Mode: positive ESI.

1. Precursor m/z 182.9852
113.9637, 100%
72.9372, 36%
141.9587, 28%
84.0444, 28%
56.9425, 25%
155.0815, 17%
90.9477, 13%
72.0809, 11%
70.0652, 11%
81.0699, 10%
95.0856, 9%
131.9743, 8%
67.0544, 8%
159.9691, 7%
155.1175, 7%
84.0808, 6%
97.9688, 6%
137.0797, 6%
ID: Probably not a sample metabolite as such: iron adduct ion, FeC5H7N2O2+. Confidence 0.91. Observed at 0.1 min.

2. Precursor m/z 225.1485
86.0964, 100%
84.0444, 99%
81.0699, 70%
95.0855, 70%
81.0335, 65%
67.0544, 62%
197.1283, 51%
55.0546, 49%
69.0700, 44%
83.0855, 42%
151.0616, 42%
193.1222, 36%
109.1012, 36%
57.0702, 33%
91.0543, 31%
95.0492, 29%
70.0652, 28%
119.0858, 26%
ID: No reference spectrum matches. No confident formula. Neutral losses: CH4O to 193.1222. By mass alone: 119.0858 C9H11+, 109.1012 C8H13+, 95.0855 C7H11+, 95.0492 C6H7O+, 91.0543 C7H7+, 86.0964 C5H12N+, 83.0855 C6H11+, 81.0699 C6H9+, 81.0335 C5H5O+, 69.0700 C5H9+, 67.0544 C5H7+, 57.0702 C4H9+, 55.0546 C4H7+. Observed at 0.1 min.

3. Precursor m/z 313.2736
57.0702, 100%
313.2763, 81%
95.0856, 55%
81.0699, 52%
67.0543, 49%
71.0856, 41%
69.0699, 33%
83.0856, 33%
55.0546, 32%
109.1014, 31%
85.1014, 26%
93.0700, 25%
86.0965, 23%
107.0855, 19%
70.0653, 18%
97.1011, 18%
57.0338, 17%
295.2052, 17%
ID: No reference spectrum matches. No confident formula. By mass alone: 109.1014 C8H13+, 107.0855 C8H11+, 97.1011 C7H13+, 95.0856 C7H11+, 93.0700 C7H9+, 86.0965 C5H12N+, 85.1014 C6H13+, 83.0856 C6H11+, 81.0699 C6H9+, 71.0856 C5H11+, 70.0653 C4H8N+, 69.0699 C5H9+, 67.0543 C5H7+, 57.0702 C4H9+, 57.0338 C3H5O+, 55.0546 C4H7+. Observed at 0.1 min.

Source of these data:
Organism or sample type: Mus musculus
Mass spectrometer: Q Exactive
Run details: material: small intestine tissue; distance from anus: 50 cm; treatment: uninfected control; time: 12 days post infection; health: healthy; method: C8 reverse phase, positive mode, Q Exactive ddMS2; setting: duodenum
Study: Mice GIMap Small-Intestine Positive
